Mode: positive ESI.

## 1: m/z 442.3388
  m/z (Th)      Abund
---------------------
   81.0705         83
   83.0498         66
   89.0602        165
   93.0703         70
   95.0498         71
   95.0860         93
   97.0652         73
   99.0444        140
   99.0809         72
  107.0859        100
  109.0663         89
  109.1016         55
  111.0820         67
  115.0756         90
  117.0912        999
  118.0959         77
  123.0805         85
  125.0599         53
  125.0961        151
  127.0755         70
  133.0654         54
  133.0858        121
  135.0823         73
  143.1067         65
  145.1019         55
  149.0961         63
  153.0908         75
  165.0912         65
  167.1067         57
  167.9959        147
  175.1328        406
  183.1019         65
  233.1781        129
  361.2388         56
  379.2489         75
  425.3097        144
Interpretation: Fragment formulas: 175.1328 C9H19O3+, 125.0961 C8H13O+, 117.0912 C6H13O2+, 89.0602 C4H9O2+. Likely PPG (7), CC(O)COC(C)COC(C)COC(C)COC(C)COC(C)COC(C)CO or a close isomer (C21H44O8, [M+NH4]+). Class: Organooxygen compounds. Estimated probability 0.79. Retention time: 3.6 min.
Chance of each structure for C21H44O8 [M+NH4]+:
- PPG (7), CC(O)COC(C)COC(C)COC(C)COC(C)COC(C)COC(C)CO: 43%
- OCCCOCCCOCCCOCCCOCCCOCCCOCCCO: 10%
- CC(O)COCC(C)OCC(C)OCC(C)OCC(C)OCC(C)OCC(C)O: 7%
- something else: 40%

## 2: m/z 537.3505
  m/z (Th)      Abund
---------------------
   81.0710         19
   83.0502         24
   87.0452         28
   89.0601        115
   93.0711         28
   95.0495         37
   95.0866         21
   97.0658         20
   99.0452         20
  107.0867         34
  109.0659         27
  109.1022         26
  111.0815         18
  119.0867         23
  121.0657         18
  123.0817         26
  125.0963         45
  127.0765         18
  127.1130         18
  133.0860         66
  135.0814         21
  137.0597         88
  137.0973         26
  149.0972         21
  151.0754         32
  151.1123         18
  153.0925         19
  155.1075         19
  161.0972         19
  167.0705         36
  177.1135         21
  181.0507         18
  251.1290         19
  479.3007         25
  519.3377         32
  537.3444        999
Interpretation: By mass alone: 151.1123 C10H15O+, 133.0860 C6H13O3+, 125.0963 C8H13O+, 95.0495 C6H7O+, 89.0601 C4H9O2+. Commonly read as 133.0860 (polyethylene glycol unit), 89.0601 (polyethylene glycol unit), though other structures fit. Retention time: 3.5 min.

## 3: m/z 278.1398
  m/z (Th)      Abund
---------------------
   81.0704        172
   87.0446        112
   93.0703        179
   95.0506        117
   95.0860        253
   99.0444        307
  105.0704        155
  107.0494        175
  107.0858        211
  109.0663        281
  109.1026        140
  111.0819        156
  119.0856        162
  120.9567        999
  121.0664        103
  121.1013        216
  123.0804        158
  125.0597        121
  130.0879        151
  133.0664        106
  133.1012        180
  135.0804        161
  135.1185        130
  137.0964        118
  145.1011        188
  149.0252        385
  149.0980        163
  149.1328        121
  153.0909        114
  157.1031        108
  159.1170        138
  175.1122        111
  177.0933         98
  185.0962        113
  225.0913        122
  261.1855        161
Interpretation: Losses from the precursor: C5H7NO3 to 149.0980. By mass alone: 145.1011 C11H13+, 121.1013 C9H13+, 107.0858 C8H11+, 99.0444 C5H7O2+, 95.0860 C7H11+. Retention time: 3.4 min.

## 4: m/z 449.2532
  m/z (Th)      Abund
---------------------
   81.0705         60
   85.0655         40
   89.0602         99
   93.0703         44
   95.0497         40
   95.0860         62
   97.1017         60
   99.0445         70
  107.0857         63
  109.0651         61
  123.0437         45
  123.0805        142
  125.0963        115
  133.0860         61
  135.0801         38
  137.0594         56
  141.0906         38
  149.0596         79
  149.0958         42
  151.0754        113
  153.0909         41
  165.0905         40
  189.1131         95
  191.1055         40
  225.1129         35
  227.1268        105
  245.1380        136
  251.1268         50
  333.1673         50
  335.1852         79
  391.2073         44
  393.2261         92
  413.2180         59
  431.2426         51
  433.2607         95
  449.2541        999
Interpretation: Losses from the precursor: H2O to 431.2426. Tentative composition C20H42NaO7S+. The call may need more than this one scan. Estimated probability 0.56. Retention time: 3.5 min.

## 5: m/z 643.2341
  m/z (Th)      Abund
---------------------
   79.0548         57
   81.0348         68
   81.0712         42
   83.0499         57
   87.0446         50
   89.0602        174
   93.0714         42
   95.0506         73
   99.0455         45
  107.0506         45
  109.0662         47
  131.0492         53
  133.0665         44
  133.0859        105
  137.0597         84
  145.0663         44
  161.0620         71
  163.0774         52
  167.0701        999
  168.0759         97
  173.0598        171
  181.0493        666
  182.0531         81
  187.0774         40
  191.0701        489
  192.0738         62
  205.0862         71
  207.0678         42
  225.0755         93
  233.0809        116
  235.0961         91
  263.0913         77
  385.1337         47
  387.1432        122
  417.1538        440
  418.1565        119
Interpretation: Peaks explained: 417.1538 C22H25O8+, 191.0701 C11H11O3+, 181.0493 C9H9O4+, 167.0701 C9H11O3+. Ion C33H39O13+, likely [M+H]+ of C33H38O13; structure open. Class: Furanoid lignans. Estimated probability 0.89. Retention time: 3.7 min.

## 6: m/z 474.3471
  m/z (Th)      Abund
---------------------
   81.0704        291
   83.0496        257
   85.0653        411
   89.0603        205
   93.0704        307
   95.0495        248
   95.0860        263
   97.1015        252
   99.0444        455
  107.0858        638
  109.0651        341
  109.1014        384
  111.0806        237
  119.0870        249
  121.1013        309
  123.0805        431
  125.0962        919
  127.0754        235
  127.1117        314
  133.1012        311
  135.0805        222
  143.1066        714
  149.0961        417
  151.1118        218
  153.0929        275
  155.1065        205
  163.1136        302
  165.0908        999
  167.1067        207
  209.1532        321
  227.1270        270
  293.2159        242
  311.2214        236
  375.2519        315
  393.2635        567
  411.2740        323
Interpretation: By mass alone: 143.1066 C8H15O2+, 125.0962 C8H13O+, 123.0805 C8H11O+, 107.0858 C8H11+, 99.0444 C5H7O2+. Retention time: 3.7 min.

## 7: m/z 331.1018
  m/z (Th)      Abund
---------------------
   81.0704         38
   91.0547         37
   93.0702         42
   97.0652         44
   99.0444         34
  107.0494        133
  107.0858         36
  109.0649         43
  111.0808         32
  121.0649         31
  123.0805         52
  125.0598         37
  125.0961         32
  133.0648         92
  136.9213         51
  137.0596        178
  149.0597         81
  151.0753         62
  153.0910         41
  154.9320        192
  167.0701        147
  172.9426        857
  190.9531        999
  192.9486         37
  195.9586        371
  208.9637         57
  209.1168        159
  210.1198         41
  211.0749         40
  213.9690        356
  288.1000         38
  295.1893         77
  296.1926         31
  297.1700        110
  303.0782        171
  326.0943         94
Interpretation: By mass alone: 123.0805 C8H11O+, 107.0494 C7H7O+. Retention time: 3.4 min.

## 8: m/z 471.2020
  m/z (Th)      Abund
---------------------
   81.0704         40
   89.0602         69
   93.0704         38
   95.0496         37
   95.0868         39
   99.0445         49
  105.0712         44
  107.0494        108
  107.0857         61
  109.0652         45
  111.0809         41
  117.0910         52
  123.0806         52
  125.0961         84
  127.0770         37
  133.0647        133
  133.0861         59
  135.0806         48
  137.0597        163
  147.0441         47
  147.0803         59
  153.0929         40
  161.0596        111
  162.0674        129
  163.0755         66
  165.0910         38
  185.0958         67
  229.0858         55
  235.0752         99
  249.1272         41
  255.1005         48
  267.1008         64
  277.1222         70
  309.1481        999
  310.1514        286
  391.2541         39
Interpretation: Tentative composition C26H31O8+. Estimated probability 0.75. Retention time: 3.6 min.

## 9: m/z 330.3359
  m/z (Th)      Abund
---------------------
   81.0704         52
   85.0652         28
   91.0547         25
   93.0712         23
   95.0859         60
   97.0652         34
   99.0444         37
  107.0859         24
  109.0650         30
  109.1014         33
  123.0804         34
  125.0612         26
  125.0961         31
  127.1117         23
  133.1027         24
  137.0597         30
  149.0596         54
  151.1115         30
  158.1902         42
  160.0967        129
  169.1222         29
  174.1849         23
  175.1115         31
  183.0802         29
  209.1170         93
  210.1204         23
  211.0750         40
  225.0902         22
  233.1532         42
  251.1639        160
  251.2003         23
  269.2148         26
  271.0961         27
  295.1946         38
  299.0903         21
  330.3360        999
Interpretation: Tentative composition C20H44NO2+. A better scan would help confirm this. Retention time: 3.6 min.

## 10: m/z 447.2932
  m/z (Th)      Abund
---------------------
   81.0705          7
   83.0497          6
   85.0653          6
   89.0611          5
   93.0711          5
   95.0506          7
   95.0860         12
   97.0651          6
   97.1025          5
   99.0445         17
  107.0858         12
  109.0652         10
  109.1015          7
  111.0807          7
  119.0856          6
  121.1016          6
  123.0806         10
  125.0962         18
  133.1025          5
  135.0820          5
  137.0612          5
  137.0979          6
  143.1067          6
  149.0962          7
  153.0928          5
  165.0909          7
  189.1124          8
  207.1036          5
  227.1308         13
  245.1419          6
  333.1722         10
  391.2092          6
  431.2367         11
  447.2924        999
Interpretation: Likely PPG (7), CC(O)COC(C)COC(C)COC(C)COC(C)COC(C)COC(C)CO or a close isomer (C21H44O8, [M+Na]+). Class: Organooxygen compounds. Another ion of the same compound would help confirm this. Estimated probability 0.74. Retention time: 3.6 min.

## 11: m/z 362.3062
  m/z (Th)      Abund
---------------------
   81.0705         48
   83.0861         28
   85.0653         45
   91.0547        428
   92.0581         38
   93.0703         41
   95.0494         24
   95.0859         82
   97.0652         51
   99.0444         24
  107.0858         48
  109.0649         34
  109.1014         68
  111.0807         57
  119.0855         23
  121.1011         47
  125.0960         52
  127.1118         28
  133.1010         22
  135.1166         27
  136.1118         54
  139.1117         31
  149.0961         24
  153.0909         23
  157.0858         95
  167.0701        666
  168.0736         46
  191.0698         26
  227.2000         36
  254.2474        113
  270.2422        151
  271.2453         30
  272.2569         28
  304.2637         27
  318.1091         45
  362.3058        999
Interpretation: Fragment formulas: 270.2422 C16H32NO2+, 254.2474 C16H32NO+, 95.0859 C7H11+, 91.0547 C7H7+. Tentative composition C23H40NO2+. Estimated probability 0.83. Retention time: 3.7 min.

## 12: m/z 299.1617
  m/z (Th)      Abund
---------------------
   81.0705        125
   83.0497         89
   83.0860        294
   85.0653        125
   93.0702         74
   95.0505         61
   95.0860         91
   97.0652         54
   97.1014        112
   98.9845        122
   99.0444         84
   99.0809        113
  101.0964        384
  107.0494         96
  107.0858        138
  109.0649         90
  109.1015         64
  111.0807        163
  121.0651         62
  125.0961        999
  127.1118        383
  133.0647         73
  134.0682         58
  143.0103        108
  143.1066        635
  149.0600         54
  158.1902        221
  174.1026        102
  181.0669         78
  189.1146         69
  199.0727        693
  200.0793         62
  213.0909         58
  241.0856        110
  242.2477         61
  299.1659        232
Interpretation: Likely Bis(2-butoxyethyl) hydrogen phosphate, CCCCOCCOP(=O)(O)OCCOCCCC (C12H27O6P, [M+H]+). Class: Organic phosphoric acids and derivatives. A better scan would help confirm this. Estimated probability 0.71. Retention time: 3.4 min.
Chance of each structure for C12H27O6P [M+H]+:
- Bis(2-butoxyethyl) hydrogen phosphate, CCCCOCCOP(=O)(O)OCCOCCCC: 71%
- something else: 29%

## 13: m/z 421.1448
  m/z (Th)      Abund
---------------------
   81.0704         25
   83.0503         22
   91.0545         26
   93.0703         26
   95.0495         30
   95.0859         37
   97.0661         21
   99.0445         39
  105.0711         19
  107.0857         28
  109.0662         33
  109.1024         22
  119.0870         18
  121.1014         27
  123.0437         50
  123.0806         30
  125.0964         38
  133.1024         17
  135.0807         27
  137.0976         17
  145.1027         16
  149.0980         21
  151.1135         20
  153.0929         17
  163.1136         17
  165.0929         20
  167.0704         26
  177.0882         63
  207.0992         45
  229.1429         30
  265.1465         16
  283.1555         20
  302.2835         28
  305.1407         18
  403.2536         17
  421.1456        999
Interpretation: By mass alone: 125.0964 C8H13O+, 123.0806 C8H11O+, 99.0445 C5H7O2+, 95.0859 C7H11+, 95.0495 C6H7O+. Retention time: 3.7 min.

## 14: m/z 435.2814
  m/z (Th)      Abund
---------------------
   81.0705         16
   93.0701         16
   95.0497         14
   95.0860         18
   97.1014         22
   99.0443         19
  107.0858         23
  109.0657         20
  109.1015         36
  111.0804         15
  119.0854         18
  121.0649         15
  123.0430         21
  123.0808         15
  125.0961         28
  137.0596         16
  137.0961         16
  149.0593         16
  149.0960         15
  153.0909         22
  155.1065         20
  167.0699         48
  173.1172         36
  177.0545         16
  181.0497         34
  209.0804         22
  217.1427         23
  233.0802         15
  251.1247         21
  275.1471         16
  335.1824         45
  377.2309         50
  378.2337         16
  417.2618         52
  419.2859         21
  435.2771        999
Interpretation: By mass alone: 173.1172 C9H17O3+, 125.0961 C8H13O+, 109.1015 C8H13+, 107.0858 C8H11+, 97.1014 C7H13+. Retention time: 3.6 min.

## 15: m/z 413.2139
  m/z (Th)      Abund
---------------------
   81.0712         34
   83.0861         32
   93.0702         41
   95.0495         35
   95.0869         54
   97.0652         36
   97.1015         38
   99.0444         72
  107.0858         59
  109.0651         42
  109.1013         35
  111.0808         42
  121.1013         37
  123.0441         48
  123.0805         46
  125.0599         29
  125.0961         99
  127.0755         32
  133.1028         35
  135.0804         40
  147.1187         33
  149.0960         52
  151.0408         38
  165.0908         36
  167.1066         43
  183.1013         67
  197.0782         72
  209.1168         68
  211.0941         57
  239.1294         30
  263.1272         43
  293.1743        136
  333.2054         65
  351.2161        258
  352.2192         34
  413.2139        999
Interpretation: Ion C19H34NaO8+, likely [M+Na]+ of C19H34O8; structure open. Another ion of the same compound would help confirm this. Estimated probability 0.82. Retention time: 3.6 min.

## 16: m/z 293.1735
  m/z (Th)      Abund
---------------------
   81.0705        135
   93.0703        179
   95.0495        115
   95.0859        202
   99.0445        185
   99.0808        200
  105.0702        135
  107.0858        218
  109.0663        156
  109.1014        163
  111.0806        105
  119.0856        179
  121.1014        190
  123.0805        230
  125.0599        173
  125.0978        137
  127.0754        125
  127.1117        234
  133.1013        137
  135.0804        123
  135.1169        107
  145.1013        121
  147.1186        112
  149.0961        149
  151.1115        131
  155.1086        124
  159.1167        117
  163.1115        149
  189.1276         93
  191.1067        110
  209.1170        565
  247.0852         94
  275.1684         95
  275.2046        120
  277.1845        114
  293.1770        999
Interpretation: By mass alone: 127.1117 C8H15O+, 123.0805 C8H11O+, 107.0858 C8H11+, 99.0808 C6H11O+, 95.0859 C7H11+. Tentative formulas, best first: C17H25O4+ 0.39. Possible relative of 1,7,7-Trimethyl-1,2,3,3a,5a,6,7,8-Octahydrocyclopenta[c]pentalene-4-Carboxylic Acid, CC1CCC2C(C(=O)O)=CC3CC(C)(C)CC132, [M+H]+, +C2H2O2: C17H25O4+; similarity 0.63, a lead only. Retention time: 3.5 min.

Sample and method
Source given for the study: drinking fountain
Instrument: Q Exactive
Preparation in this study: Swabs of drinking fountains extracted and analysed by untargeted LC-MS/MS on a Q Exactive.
Setting: public drinking fountain
Material: drinking fountain swab
Data set: Wide MS Course Human Habitat Group 5
Tags: Metabolomics, Meta-metabolimcs
